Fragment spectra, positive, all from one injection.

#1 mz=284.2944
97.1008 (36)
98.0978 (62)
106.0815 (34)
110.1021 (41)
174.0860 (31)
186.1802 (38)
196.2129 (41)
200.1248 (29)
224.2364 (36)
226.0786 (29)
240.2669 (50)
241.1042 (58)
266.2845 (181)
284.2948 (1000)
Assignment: Likely formula C18H37NO ([M+H]+, ion C18H38NO+). Retention time: 509 s.

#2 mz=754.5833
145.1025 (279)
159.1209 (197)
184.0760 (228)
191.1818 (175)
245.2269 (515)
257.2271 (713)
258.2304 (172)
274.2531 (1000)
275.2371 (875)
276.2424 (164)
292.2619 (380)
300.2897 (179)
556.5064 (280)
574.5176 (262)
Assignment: Likely formula C43H79NO9 ([M+H]+, ion C43H80NO9+). Retention time: 509 s.
Peak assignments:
  145.1025: C11H13+
  184.0760: C12H10NO+
  191.1818: C14H23+
  245.2269: C18H29+
  257.2271: C19H29+
  274.2531: C19H32N+
  275.2371: C19H31O+
  300.2897: C18H38NO2+

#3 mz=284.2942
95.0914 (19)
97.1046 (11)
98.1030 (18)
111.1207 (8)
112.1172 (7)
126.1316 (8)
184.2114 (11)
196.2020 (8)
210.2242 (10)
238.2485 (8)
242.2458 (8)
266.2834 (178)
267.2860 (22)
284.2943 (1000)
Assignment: The ion is C18H38NO+. A better scan would help confirm this. Retention time: 511 s.

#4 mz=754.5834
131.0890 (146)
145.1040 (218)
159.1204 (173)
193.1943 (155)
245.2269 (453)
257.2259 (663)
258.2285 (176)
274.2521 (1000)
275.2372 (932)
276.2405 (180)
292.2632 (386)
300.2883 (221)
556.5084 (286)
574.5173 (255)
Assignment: Likely formula C43H79NO9 ([M+H]+, ion C43H80NO9+). Retention time: 511 s.
Peak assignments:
  245.2269: C18H29+
  257.2259: C19H29+
  275.2372: C19H31O+
  292.2632: C19H34NO+

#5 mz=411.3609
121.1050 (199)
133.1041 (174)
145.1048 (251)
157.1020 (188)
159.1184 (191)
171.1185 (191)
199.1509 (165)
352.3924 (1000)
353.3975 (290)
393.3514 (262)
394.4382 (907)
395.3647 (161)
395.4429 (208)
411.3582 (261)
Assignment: The ion is C29H47O+. A better scan would help confirm this. Much of the strong signal is not assigned to this ion. Retention time: 514 s.

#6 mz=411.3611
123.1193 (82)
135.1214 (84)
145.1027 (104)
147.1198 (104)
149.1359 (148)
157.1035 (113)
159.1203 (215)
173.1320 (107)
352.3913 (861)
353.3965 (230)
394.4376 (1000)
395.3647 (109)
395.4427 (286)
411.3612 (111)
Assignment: The ion is C29H47O+. A better scan would help confirm this. Much of the strong signal is not assigned to this ion. Retention time: 515 s.

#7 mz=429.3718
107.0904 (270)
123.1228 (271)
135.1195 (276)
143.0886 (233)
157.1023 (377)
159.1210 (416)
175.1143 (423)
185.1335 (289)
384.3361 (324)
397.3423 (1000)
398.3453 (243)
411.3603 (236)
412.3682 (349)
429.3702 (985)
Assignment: Fragments with one fitting formula: 157.1023 C12H13+. Retention time: 519 s.

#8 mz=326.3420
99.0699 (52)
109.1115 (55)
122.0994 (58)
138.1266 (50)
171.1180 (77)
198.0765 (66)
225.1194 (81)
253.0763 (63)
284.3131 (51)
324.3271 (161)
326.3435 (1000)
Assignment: Best ion formula, uncertain: C21H44NO+. A better scan would help confirm this. Retention time: 532 s.

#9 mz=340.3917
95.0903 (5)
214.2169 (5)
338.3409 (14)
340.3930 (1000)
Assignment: Best ion formula, uncertain: C23H50N+. A better scan would help confirm this. Retention time: 532 s.

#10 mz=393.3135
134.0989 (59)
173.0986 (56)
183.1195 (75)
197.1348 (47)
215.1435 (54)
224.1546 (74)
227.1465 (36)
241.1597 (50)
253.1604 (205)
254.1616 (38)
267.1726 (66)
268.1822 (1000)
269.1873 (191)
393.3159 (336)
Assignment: Best ion formula, uncertain: C28H41O+. A better scan would help confirm this. Retention time: 539 s.
Chance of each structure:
  Ergosta-4,6,8(14),22-tetraen-3-one, CC(C)C(C)C=CC(C)C1CCC2=C3C=CC4=CC(=O)CCC4(C)C3CCC21C as [M+H]+ (0.18)
  Ergosterol peroxide, CC(C)C(C)C=CC(C)C1CCC2C1(C)CCC1C23C=CC2(CC(O)CCC12C)OO3 as [M+H-2H2O]+ (0.15)
  other (0.67)
Peak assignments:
  197.1348: C15H17+ (loss of C13H24O)
  215.1435: C15H19O+ (loss of C13H22)
  241.1597: C17H21O+ (loss of C11H20)
  253.1604: C18H21O+ (loss of C10H20)
  268.1822: C19H24O+•
  393.3159: C28H41O+ precursor

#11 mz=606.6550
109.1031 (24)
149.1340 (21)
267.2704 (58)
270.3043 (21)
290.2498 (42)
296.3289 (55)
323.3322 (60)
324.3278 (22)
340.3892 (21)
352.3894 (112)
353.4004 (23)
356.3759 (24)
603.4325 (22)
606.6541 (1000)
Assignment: Fragments with one fitting formula: 149.1340 C11H17+. Retention time: 540 s.

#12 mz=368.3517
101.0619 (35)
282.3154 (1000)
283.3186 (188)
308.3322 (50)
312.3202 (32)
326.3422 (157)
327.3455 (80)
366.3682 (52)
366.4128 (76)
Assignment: The ion is C23H46NO2+. A better scan would help confirm this. Retention time: 544 s.
Peak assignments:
  282.3154: C19H40N+ (loss of C4H6O2)
  308.3322: C21H42N+ (loss of C2H4O2)
  326.3422: C21H44NO+ (loss of C2H2O)

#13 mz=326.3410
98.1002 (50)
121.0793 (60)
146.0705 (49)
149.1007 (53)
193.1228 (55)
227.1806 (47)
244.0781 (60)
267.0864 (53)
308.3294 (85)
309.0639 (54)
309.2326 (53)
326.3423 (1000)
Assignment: Best ion formula, uncertain: C21H44NO+. A better scan would help confirm this. Retention time: 545 s.

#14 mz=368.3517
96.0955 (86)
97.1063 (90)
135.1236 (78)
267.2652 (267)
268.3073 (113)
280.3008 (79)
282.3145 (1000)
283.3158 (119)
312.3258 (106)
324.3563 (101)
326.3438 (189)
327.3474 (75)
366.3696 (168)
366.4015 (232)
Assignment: Best ion formula, uncertain: C23H46NO2+. A better scan would help confirm this. Retention time: 546 s.

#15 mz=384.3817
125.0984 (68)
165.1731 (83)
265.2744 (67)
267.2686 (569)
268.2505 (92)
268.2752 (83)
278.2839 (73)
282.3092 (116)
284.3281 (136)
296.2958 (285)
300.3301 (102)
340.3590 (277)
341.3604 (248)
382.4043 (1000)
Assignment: Best ion formula, uncertain: C24H50NO2+. A better scan would help confirm this. Much of the strong signal is not assigned to this ion. Retention time: 559 s.

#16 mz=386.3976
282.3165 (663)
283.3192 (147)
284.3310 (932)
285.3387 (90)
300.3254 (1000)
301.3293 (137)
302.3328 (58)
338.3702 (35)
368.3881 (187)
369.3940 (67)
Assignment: Likely formula C24H51NO2 ([M+H]+, ion C24H52NO2+). Retention time: 562 s.
Peak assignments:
  282.3165: C19H40N+ (loss of C5H12O2)
  284.3310: C19H42N+ (loss of C5H10O2)
  300.3254: C19H42NO+ (loss of C5H10O)
  368.3881: C24H50NO+ (loss of H2O)

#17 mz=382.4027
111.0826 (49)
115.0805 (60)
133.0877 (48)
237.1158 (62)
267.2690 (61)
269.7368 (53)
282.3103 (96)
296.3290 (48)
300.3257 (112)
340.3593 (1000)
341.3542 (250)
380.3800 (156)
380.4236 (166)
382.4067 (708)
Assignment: The ion is C25H52NO+. A better scan would help confirm this. Retention time: 562 s.
Peak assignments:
  267.2690: C18H35O+ (loss of C7H17N)
  300.3257: C19H42NO+ (loss of C6H10)
  340.3593: C22H46NO+ (loss of C3H6)
  382.4067: C25H52NO+ precursor

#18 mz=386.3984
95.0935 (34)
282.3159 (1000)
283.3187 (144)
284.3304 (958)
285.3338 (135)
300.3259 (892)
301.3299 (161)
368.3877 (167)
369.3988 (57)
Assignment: Best ion formula, uncertain: C24H52NO2+. This ion alone may not settle the call. Retention time: 564 s.
Peak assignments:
  282.3159: C19H40N+ (loss of C5H12O2)
  300.3259: C19H42NO+ (loss of C5H10O)

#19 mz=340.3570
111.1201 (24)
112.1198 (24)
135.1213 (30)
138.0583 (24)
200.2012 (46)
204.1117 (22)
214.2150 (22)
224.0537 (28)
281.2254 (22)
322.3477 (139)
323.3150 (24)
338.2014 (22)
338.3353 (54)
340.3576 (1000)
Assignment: The ion is C22H46NO+. Retention time: 566 s.

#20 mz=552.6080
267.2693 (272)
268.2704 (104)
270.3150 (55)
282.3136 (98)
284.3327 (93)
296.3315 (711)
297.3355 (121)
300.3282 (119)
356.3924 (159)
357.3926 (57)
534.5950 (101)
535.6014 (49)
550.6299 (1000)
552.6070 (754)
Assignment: Best ion formula, uncertain: C37H78NO+. Retention time: 566 s.

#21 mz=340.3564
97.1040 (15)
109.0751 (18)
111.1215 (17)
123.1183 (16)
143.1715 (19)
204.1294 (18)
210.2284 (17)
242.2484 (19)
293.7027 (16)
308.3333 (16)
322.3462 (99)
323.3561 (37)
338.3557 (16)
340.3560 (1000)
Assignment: Mass differences fit CH4O to 308.3333. Tentative formulas, best first: C22H46NO+ (39% of fragment height). Top candidate: [M+H]+ of C22H45NO. Under C22H46NO+: peaks explained: 322.3462 C22H44N+, 308.3333 C21H42N+, 242.2484 C15H32NO+, 123.1183 C9H15+. Retention time: 567 s.

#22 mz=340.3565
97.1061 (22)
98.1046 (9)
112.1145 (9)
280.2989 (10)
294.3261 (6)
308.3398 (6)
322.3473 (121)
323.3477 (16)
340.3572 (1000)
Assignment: Likely formula C22H45NO ([M+H]+, ion C22H46NO+). Retention time: 568 s.
Chance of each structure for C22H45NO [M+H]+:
  2-[[(Z)-icos-11-enyl]amino]ethanol, CCCCCCCCC=CCCCCCCCCCCNCCO (0.28)
  3-(nonadec-1-enylamino)propan-1-ol, CCCCCCCCCCCCCCCCCC=CNCCCO (0.06)
  CCCCCCCCCCCCCCCCC1CCC(O)C(C)N1 (in silico) (0.03)
  other (0.63)
Peak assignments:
  322.3473: C22H44N+ (loss of H2O)
  340.3572: C22H46NO+ precursor

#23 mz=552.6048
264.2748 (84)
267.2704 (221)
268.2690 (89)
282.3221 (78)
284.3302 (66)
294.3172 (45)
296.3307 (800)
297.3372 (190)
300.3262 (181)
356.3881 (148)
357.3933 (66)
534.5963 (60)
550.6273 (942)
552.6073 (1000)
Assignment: Best ion formula, uncertain: C37H78NO+. Retention time: 573 s.
Peak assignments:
  267.2704: C18H35O+
  294.3172: C20H40N+
  296.3307: C20H42N+
  300.3262: C19H42NO+
  356.3881: C23H50NO+ (loss of C14H28)
  534.5963: C37H76N+ (loss of H2O)
  552.6073: C37H78NO+ precursor

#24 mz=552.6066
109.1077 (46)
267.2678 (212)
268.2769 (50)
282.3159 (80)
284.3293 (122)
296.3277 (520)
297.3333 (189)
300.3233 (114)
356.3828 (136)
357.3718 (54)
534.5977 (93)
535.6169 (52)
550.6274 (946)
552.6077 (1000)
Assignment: Best ion formula, uncertain: C37H78NO+. Retention time: 574 s.

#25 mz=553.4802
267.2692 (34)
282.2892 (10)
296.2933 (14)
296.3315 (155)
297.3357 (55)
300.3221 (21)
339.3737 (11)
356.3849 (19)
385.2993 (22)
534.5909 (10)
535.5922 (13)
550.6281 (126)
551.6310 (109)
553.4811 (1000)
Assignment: Best ion formula, uncertain: C32H66NaO5+. This ion alone may not settle the call. Retention time: 578 s.

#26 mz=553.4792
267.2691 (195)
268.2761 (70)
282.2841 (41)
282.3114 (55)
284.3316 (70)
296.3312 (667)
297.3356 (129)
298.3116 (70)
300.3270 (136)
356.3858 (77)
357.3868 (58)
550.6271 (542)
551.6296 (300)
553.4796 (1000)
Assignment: Best ion formula, uncertain: C32H66NaO5+. This ion alone may not settle the call. Retention time: 581 s.

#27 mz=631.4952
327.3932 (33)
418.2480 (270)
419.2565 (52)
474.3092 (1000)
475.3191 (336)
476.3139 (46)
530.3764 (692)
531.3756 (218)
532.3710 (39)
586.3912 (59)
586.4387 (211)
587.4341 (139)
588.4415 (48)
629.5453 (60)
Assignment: Best ion formula, uncertain: C37H68NaO6+. A better scan would help confirm this. Much of the strong signal is not assigned to this ion. Retention time: 582 s.

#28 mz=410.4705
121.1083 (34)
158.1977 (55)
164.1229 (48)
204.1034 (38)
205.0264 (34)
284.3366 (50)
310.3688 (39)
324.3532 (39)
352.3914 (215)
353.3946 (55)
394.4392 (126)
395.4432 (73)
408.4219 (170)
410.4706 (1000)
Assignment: Best ion formula, uncertain: C28H60N+. Retention time: 592 s.

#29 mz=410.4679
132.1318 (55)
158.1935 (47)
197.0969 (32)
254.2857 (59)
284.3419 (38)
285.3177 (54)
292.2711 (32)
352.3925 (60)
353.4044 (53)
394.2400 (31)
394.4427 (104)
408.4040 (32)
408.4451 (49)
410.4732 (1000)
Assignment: Best ion formula, uncertain: C28H60N+. A better scan would help confirm this. Retention time: 594 s.

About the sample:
Species: Trachymyrmex septentrionalis fungus garden with Trichoderma
Mass spectrometer: impact
Preparation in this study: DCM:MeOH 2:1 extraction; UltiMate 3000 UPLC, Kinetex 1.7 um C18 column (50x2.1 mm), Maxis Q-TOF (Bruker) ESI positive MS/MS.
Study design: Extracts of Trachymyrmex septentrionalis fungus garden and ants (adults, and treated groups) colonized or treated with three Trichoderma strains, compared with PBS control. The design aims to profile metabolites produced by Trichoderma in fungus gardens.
Run details: extract: dichloromethane-methanol 2:1; material: fungus garden; treatment: Trichoderma sp. JKS1921
Project: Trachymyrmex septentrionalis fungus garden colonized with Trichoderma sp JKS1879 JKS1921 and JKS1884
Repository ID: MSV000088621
